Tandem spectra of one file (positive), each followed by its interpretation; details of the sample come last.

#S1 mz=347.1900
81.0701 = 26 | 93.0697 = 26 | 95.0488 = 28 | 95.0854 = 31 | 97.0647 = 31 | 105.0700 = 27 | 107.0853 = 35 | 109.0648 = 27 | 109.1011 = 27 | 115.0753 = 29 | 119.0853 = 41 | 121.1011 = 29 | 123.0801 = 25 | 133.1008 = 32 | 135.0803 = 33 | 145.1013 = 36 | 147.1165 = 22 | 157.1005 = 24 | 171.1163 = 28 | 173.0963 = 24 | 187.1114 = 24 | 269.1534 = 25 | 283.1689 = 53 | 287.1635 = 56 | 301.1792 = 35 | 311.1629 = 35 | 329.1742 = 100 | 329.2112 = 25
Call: Likely calcium adduct ion: CaC16H34NO2Cl+. Retention 498 s.

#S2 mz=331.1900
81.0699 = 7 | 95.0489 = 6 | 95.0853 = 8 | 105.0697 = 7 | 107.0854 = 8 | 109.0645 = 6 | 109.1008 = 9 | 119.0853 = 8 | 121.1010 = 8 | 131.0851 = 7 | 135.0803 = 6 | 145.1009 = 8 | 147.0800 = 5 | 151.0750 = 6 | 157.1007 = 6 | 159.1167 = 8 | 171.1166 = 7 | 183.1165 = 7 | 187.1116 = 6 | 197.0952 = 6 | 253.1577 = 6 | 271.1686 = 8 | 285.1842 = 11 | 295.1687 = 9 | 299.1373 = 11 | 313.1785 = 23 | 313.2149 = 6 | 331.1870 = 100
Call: Neutral losses: H2O to 313.1785, 2 H2O to 295.1687, CH2O2 to 285.1842, C2H4O2 to 271.1686. By mass alone: 171.1166 C13H15+, 159.1167 C12H15+, 157.1007 C12H13+, 145.1009 C11H13+, 135.0803 C9H11O+, 131.0851 C10H11+, 121.1010 C9H13+, 119.0853 C9H11+, 109.1008 C8H13+, 109.0645 C7H9O+, 107.0854 C8H11+, 105.0697 C8H9+, 95.0853 C7H11+, 95.0489 C6H7O+, 81.0699 C6H9+. Retention 550 s.

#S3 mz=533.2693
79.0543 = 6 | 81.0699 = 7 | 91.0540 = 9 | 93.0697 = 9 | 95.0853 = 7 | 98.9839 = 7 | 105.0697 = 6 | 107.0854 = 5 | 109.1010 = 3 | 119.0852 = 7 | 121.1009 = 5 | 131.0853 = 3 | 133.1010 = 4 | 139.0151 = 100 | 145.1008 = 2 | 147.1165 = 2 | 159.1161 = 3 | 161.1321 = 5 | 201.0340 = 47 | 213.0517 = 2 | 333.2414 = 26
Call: By mass alone: 119.0852 C9H11+, 107.0854 C8H11+, 105.0697 C8H9+, 95.0853 C7H11+, 93.0697 C7H9+, 91.0540 C7H7+, 81.0699 C6H9+, 79.0543 C6H7+. Tentative formulas, best first: C26H46O7PS+ 0.11. Retention 563 s.

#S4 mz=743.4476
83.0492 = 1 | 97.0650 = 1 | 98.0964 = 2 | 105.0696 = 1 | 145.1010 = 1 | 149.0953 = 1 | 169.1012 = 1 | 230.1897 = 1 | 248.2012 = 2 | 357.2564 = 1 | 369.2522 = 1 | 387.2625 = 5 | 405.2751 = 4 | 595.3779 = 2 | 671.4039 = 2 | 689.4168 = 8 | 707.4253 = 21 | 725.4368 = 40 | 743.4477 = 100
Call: Neutral losses: H2O to 725.4368, 2 H2O to 707.4253, 3 H2O to 689.4168. Tentative formulas, best first: C41H63N2O10+ 0.58. The first would be C41H62N2O10 as [M+H]+. Assuming C41H63N2O10+: main product ions: 725.4368 C41H61N2O9+, 707.4253 C41H59N2O8+, 689.4168 C41H57N2O7+, 671.4039 C41H55N2O6+, 405.2751 C23H37N2O4+, 387.2625 C23H35N2O3+, 248.2012 C16H26NO+, 98.0964 C6H12N+. Retention 500 s.

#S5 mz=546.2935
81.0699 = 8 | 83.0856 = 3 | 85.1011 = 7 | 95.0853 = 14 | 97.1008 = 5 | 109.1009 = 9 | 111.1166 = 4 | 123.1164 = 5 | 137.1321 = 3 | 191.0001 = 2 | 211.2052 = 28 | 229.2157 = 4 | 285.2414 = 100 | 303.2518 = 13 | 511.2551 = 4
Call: Tentatively the lipid SQMG 14:0 (C23H44O11S, [M+NH4]+). Retention 572 s.
Peaks:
  81.0699 C6H9+
  85.1011 C6H13+
  95.0853 C7H11+
  97.1008 C7H13+
  109.1009 C8H13+
  111.1166 C8H15+
  123.1164 C9H15+
  211.2052 C14H27O+
  285.2414 C17H33O3+
  303.2518 C17H35O4+
  511.2551 C23H43O10S+ loss of H2O + NH3

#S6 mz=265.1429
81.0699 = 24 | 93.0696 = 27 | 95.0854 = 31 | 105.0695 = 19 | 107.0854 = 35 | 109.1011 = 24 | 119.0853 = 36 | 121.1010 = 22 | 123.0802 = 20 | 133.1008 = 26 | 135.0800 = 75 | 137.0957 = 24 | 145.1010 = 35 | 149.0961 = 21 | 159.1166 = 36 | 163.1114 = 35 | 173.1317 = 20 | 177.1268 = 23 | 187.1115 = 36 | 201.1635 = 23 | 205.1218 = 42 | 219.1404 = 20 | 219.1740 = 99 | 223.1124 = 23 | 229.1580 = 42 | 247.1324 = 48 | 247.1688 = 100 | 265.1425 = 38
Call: The ion is C15H21O4+. Retention 538 s.
Peaks:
  81.0699 C6H9+ loss of C9H12O4
  93.0696 C7H9+ loss of C8H12O4
  95.0854 C7H11+ loss of C8H10O4
  105.0695 C8H9+ loss of C7H12O4
  107.0854 C8H11+ loss of C7H10O4
  109.1011 C8H13+ loss of C7H8O4
  119.0853 C9H11+ loss of C6H10O4
  121.1010 C9H13+ loss of C6H8O4
  123.0802 C8H11O+ loss of C7H10O3
  133.1008 C10H13+ loss of C5H8O4
  135.0800 C9H11O+ loss of C6H10O3
  137.0957 C9H13O+ loss of C6H8O3
  145.1010 C11H13+ loss of C4H8O4
  149.0961 C10H13O+ loss of C5H8O3
  159.1166 C12H15+ loss of C3H6O4
  163.1114 C11H15O+ loss of C4H6O3
  173.1317 C13H17+ loss of C2H4O4
  177.1268 C12H17O+ loss of C3H4O3
  187.1115 C13H15O+ loss of C2H6O3
  205.1218 C13H17O2+ loss of C2H4O2
  247.1324 C15H19O3+ loss of H2O
  265.1425 C15H21O4+ (precursor)

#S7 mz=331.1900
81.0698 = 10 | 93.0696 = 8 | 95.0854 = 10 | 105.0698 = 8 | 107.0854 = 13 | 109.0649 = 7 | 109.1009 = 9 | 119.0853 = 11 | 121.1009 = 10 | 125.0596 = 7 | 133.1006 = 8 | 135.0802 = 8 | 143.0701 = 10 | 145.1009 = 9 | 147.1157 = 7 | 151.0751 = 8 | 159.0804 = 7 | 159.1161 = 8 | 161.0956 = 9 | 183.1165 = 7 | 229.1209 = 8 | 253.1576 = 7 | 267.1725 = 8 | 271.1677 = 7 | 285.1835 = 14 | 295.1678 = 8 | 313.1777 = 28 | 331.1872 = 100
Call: Neutral losses: 2 H2O to 295.1678, CH2O2 to 285.1835, C2H4O2 to 271.1677. By mass alone: 159.1161 C12H15+, 151.0751 C9H11O2+, 145.1009 C11H13+, 143.0701 C7H11O3+, 135.0802 C9H11O+, 133.1006 C10H13+, 125.0596 C7H9O2+, 121.1009 C9H13+, 119.0853 C9H11+, 109.1009 C8H13+, 109.0649 C7H9O+, 107.0854 C8H11+, 105.0698 C8H9+, 95.0854 C7H11+, 93.0696 C7H9+, 81.0698 C6H9+. Retention 537 s.

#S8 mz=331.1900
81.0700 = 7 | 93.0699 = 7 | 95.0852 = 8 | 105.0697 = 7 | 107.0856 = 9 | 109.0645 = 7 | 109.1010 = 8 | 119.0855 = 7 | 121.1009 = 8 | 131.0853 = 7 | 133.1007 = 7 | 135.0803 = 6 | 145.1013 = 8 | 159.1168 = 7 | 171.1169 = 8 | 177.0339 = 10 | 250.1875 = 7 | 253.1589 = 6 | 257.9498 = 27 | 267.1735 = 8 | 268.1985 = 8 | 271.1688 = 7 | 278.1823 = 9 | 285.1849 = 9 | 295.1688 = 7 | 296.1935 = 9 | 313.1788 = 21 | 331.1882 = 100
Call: The ion is C20H27O4+. Retention 519 s.
Peaks:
  81.0700 C6H9+
  93.0699 C7H9+
  95.0852 C7H11+
  105.0697 C8H9+
  107.0856 C8H11+
  109.0645 C7H9O+
  109.1010 C8H13+
  119.0855 C9H11+
  121.1009 C9H13+
  131.0853 C10H11+
  133.1007 C10H13+ loss of C10H14O4
  135.0803 C9H11O+ loss of C11H16O3
  145.1013 C11H13+ loss of C9H14O4
  159.1168 C12H15+ loss of C8H12O4
  171.1169 C13H15+ loss of C7H12O4
  253.1589 C18H21O+ loss of C2H6O3
  267.1735 C19H23O+ loss of CH2O2 + H2O
  271.1688 C18H23O2+ loss of C2H4O2
  285.1849 C19H25O2+ loss of CH2O2
  295.1688 C20H23O2+ loss of 2 H2O
  313.1788 C20H25O3+ loss of H2O
  331.1882 C20H27O4+ (precursor)

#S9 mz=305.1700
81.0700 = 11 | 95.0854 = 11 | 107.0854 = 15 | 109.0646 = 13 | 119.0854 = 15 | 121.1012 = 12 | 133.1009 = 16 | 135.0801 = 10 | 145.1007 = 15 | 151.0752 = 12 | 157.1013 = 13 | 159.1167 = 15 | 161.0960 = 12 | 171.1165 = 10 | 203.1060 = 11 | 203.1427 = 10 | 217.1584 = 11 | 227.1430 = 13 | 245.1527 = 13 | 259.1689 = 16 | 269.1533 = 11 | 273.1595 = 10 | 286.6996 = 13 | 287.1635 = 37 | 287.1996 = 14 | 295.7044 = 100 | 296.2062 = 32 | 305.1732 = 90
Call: By mass alone: 159.1167 C12H15+, 157.1013 C12H13+, 135.0801 C9H11O+, 121.1012 C9H13+, 119.0854 C9H11+, 109.0646 C7H9O+, 107.0854 C8H11+, 95.0854 C7H11+, 81.0700 C6H9+. Retention 507 s.

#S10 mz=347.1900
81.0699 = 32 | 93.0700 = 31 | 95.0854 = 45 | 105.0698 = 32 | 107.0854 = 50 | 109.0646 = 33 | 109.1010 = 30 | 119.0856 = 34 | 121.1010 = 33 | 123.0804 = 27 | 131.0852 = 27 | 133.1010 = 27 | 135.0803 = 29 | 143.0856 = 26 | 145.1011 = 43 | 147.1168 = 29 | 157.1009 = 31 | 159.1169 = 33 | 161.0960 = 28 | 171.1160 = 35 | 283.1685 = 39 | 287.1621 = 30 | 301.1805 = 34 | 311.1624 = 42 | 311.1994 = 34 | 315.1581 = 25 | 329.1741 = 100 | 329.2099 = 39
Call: By mass alone: 159.1169 C12H15+, 157.1009 C12H13+, 147.1168 C11H15+, 145.1011 C11H13+, 143.0856 C11H11+, 135.0803 C9H11O+, 133.1010 C10H13+, 131.0852 C10H11+, 123.0804 C8H11O+, 121.1010 C9H13+, 119.0856 C9H11+, 109.1010 C8H13+, 109.0646 C7H9O+, 107.0854 C8H11+, 105.0698 C8H9+, 95.0854 C7H11+, 93.0700 C7H9+, 81.0699 C6H9+. Retention 509 s.

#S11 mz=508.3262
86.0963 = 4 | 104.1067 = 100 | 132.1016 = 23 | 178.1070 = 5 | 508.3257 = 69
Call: [M+H]+ of C28H45NO7; probably CCC=CCC=CCC=CCC=CCC=CCC(=O)OCC(O)COC(OCC[N+](C)(C)C)C(=O)[O-] or a near isomer. Retention 569 s.
Peaks:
  86.0963 C5H12N+
  104.1067 C5H14NO+
  132.1016 C6H14NO2+
  178.1070 C7H16NO4+
  508.3257 C28H46NO7+ (precursor)
Possible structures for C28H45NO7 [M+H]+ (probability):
  CCC=CCC=CCC=CCC=CCC=CCC(=O)OCC(O)COC(OCC[N+](C)(C)C)C(=O)[O-] 0.71
  not listed 0.29

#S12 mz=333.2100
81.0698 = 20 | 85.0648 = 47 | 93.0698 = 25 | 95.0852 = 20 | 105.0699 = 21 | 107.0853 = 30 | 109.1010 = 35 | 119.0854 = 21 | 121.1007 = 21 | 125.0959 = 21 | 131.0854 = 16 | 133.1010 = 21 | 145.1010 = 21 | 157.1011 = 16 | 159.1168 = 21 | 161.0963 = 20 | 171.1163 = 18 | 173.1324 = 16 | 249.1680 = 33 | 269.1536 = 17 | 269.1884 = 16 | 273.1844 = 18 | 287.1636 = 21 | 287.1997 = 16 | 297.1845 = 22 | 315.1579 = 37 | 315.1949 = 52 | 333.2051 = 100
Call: By mass alone: 173.1324 C13H17+, 171.1163 C13H15+, 159.1168 C12H15+, 157.1011 C12H13+, 145.1010 C11H13+, 133.1010 C10H13+, 131.0854 C10H11+, 125.0959 C8H13O+, 121.1007 C9H13+, 119.0854 C9H11+, 109.1010 C8H13+, 107.0853 C8H11+, 105.0699 C8H9+, 95.0852 C7H11+, 93.0698 C7H9+, 85.0648 C5H9O+, 81.0698 C6H9+. Retention 499 s.

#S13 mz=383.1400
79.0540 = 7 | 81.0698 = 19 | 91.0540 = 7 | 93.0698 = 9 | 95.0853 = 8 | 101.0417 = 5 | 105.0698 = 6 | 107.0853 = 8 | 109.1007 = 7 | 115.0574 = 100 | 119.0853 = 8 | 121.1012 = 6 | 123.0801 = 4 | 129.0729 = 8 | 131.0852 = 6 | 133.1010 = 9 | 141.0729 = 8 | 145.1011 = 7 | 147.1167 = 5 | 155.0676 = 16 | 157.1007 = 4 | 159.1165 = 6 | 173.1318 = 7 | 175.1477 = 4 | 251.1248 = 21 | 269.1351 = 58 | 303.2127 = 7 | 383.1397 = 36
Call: By mass alone: 173.1318 C13H17+, 159.1165 C12H15+, 147.1167 C11H15+, 145.1011 C11H13+, 133.1010 C10H13+, 131.0852 C10H11+, 121.1012 C9H13+, 119.0853 C9H11+, 109.1007 C8H13+, 107.0853 C8H11+, 105.0698 C8H9+, 95.0853 C7H11+, 93.0698 C7H9+, 91.0540 C7H7+, 81.0698 C6H9+, 79.0540 C6H7+. Retention 536 s.

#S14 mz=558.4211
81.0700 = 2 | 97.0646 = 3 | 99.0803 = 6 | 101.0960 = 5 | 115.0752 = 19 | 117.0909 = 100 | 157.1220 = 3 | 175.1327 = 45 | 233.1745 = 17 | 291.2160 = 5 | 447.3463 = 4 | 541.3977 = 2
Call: [M+NH4]+ of C27H56O10; best candidate, uncertain: PPG (9), CC(O)COC(C)COC(C)COC(C)COC(C)COC(C)COC(C)COC(C)COC(C)CO. Class: Organooxygen compounds. Retention 510 s.
Peaks:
  99.0803 C6H11O+
  101.0960 C6H13O+
  115.0752 C6H11O2+
  117.0909 C6H13O2+
  175.1327 C9H19O3+
  233.1745 C12H25O4+
  291.2160 C15H31O5+
Possible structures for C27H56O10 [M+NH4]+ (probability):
  PPG (9), CC(O)COC(C)COC(C)COC(C)COC(C)COC(C)COC(C)COC(C)COC(C)CO 0.67
  not listed 0.33

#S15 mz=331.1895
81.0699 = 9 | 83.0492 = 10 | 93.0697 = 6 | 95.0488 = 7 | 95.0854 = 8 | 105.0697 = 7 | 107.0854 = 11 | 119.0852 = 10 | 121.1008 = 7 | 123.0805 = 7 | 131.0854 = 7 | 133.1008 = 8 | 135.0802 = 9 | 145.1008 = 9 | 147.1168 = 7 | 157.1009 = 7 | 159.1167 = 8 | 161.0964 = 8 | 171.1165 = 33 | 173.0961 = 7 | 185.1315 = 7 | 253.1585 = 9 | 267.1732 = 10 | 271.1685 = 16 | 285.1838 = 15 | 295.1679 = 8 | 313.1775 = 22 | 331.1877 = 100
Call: Neutral losses: 2 H2O to 295.1679, CH2O2 to 285.1838, C2H4O2 to 271.1685, CH2O2 + H2O to 267.1732. By mass alone: 171.1165 C13H15+, 159.1167 C12H15+, 157.1009 C12H13+, 147.1168 C11H15+, 145.1008 C11H13+, 135.0802 C9H11O+, 133.1008 C10H13+, 131.0854 C10H11+, 123.0805 C8H11O+, 121.1008 C9H13+, 119.0852 C9H11+, 107.0854 C8H11+, 105.0697 C8H9+, 95.0854 C7H11+, 95.0488 C6H7O+, 93.0697 C7H9+, 83.0492 C5H7O+, 81.0699 C6H9+. Retention 543 s.

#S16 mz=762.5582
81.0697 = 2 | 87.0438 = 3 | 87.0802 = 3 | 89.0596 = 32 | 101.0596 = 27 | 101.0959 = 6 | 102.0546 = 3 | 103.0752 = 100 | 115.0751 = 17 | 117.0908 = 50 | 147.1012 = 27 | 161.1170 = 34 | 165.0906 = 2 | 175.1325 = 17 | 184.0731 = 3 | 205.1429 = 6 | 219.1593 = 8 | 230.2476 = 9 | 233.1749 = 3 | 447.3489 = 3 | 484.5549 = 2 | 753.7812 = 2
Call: By mass alone: 161.1170 C8H17O3+, 147.1012 C7H15O3+, 117.0908 C6H13O2+, 115.0751 C6H11O2+, 103.0752 C5H11O2+, 101.0959 C6H13O+, 101.0596 C5H9O2+, 89.0596 C4H9O2+. Retention 568 s.

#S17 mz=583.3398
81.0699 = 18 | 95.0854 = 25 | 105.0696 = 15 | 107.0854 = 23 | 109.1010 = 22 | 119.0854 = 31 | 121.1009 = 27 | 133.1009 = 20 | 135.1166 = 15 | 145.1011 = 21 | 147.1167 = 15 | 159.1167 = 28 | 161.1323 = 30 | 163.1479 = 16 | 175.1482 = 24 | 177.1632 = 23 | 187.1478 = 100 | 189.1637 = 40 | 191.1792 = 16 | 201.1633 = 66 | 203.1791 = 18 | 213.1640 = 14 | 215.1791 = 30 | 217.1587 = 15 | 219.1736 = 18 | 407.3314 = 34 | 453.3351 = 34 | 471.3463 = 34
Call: By mass alone: 163.1479 C12H19+, 161.1323 C12H17+, 159.1167 C12H15+, 147.1167 C11H15+, 145.1011 C11H13+, 135.1166 C10H15+, 133.1009 C10H13+, 121.1009 C9H13+, 119.0854 C9H11+, 109.1010 C8H13+, 107.0854 C8H11+, 105.0696 C8H9+, 95.0854 C7H11+, 81.0699 C6H9+. Tentative formulas, best first: C31H52O8P+ 0.23; C38H47O5+ 0.09. Retention 523 s.

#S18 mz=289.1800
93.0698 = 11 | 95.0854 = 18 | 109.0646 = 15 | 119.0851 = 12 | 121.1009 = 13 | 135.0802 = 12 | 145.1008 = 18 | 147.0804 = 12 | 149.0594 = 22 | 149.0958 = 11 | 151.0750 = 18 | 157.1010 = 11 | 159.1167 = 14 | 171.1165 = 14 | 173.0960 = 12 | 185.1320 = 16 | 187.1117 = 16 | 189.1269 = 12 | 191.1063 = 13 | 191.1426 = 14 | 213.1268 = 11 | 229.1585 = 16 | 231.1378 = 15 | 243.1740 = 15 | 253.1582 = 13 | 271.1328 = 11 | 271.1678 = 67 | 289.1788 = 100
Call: The ion is C18H25O3+. Retention 535 s.
Peaks:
  93.0698 C7H9+ loss of C11H16O3
  95.0854 C7H11+ loss of C11H14O3
  109.0646 C7H9O+ loss of C11H16O2
  119.0851 C9H11+ loss of C9H14O3
  121.1009 C9H13+ loss of C9H12O3
  135.0802 C9H11O+ loss of C9H14O2
  145.1008 C11H13+ loss of C7H12O3
  147.0804 C10H11O+ loss of C8H14O2
  149.0594 C9H9O2+ loss of C9H16O
  149.0958 C10H13O+ loss of C8H12O2
  151.0750 C9H11O2+ loss of C9H14O
  157.1010 C12H13+ loss of C6H12O3
  159.1167 C12H15+ loss of C6H10O3
  171.1165 C13H15+ loss of C5H10O3
  173.0960 C12H13O+ loss of C6H12O2
  185.1320 C14H17+ loss of C4H8O3
  187.1117 C13H15O+ loss of C5H10O2
  189.1269 C13H17O+ loss of C5H8O2
  191.1063 C12H15O2+ loss of C6H10O
  191.1426 C13H19O+ loss of C5H6O2
  213.1268 C15H17O+ loss of C3H8O2
  229.1585 C16H21O+ loss of C2H4O2
  231.1378 C15H19O2+ loss of C3H6O
  243.1740 C17H23O+ loss of CH2O2
  253.1582 C18H21O+ loss of 2 H2O
  289.1788 C18H25O3+ (precursor)

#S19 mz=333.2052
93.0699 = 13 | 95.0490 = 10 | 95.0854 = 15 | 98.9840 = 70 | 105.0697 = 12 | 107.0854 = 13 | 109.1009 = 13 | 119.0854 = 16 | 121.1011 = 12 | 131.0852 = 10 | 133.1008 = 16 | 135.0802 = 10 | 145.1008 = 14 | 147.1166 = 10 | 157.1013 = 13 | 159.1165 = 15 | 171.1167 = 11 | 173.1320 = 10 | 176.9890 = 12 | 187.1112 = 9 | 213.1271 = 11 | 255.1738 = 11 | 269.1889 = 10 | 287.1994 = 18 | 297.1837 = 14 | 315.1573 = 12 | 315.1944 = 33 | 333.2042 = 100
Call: The ion is C20H29O4+. Retention 556 s.
Peaks:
  93.0699 C7H9+
  95.0490 C6H7O+
  95.0854 C7H11+
  105.0697 C8H9+
  107.0854 C8H11+
  109.1009 C8H13+
  119.0854 C9H11+
  121.1011 C9H13+
  131.0852 C10H11+
  133.1008 C10H13+
  135.0802 C9H11O+ loss of C11H18O3
  145.1008 C11H13+ loss of C9H16O4
  147.1166 C11H15+ loss of C9H14O4
  157.1013 C12H13+ loss of C8H16O4
  159.1165 C12H15+ loss of C8H14O4
  171.1167 C13H15+ loss of C7H14O4
  173.1320 C13H17+ loss of C7H12O4
  187.1112 C13H15O+ loss of C7H14O3
  213.1271 C15H17O+ loss of C5H12O3
  255.1738 C18H23O+ loss of C2H6O3
  269.1889 C19H25O+ loss of CH2O2 + H2O
  287.1994 C19H27O2+ loss of CH2O2
  297.1837 C20H25O2+ loss of 2 H2O
  315.1944 C20H27O3+ loss of H2O
  333.2042 C20H29O4+ (precursor)
